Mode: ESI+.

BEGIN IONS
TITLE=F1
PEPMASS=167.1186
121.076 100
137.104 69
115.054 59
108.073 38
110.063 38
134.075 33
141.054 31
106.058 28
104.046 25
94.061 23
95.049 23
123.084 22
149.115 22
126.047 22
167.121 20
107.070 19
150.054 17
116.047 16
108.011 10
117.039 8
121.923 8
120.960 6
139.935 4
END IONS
Ion formula probably C9H15N2O+. This scan alone may not settle the call. Some main peaks are unassigned, so the spectrum may be mixed. RT 7.2 min.

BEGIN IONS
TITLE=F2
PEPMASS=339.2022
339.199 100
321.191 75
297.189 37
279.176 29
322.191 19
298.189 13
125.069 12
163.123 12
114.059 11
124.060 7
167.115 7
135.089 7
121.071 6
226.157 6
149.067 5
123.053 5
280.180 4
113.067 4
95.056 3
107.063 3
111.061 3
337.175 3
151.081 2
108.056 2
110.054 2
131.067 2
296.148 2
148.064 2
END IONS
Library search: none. No formula scored well. Mass differences fit H2O to 321.191, C2H2O to 297.189. RT 7.1 min.

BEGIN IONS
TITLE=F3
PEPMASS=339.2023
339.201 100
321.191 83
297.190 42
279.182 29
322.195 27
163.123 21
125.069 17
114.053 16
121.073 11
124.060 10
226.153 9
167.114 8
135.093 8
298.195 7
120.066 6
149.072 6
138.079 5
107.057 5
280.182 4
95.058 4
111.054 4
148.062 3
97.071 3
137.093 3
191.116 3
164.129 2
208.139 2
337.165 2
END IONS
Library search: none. Candidate ion formulas, none certain: C16H27N4O4+, score 0.48. Mass differences fit H2O to 321.191, C2H2O to 297.190, C2H4O2 to 279.182. RT 7.1 min.

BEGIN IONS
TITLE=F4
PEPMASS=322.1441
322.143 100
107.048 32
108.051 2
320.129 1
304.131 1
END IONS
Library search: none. Candidate ion formulas, none certain: C20H20NO3+, score 0.87. Top candidate: [M+H]+ of C20H19NO3. RT 7.3 min.

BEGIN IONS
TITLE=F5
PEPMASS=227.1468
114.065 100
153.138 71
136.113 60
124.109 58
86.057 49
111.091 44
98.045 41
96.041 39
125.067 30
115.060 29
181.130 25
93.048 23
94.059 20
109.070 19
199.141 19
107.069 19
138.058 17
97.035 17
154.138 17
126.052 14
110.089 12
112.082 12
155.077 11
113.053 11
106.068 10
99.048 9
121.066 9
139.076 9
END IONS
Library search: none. No formula scored well. Small ions: 107.069 C4H11O3+. RT 6.4 min.

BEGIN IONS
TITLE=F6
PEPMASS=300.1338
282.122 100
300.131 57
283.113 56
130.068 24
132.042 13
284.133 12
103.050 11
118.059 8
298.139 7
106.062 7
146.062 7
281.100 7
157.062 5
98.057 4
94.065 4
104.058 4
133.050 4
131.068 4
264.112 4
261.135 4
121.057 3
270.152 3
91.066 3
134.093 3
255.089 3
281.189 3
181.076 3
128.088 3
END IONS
Ion C16H18N3O3+, likely [M+H]+ of C16H17N3O3; structure open. (p = 0.90). RT 7.2 min.
Peak assignments: 103.050 C3H7N2O2+; 118.059 C3H8N3O2+; 132.042 C8H6NO+; 157.062 C6H9N2O3+; 282.122 C16H16N3O2+; 300.131 C16H18N3O3+ precursor
Candidates for C16H17N3O3 [M+H]+, with the chance of each: O=C1C2CC3(O)c4ccccc4NC3N2C(=O)C2CCCN12 (0.48); something else (0.52)

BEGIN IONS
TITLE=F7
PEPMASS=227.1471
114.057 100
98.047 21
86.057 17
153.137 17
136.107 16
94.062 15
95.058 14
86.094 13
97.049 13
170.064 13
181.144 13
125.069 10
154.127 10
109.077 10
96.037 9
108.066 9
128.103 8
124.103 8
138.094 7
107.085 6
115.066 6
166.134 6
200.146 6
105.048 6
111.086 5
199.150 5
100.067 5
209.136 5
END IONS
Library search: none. No formula scored well. Small ions: 97.049 C3H5N4+. RT 6.4 min.

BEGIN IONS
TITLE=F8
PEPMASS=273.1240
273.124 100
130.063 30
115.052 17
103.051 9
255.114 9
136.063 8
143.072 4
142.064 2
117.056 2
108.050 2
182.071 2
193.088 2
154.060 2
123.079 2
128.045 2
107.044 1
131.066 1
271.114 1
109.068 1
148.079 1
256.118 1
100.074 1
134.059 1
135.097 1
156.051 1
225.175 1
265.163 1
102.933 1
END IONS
Ion formula probably C15H17N2O3+. (p = 0.58). RT 6.1 min.
Peak assignments: 103.051 C3H7N2O2+; 107.044 C2H7N2O3+; 115.052 C9H7+; 123.079 C8H11O+; 142.064 C10H8N+; 255.114 C15H15N2O2+; 273.124 C15H17N2O3+ precursor

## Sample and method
Source: Bacillus velezensis
Acquired on: micrOTOF-Q II
Preparation in this study: Cultures in A1 liquid medium extracted with ethyl acetate; reverse phase C18 LC-MS on micrOTOF-Q II, electrospray positive mode.
Run details: insecticidal activity class: C; medium: A1 liquid medium; method: C18 reverse phase, ESI positive, micrOTOF-Q II; extract: ethyl acetate; material: bacterial culture extract
Project: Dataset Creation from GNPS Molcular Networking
Keywords: Marine, Bacteria
Accession: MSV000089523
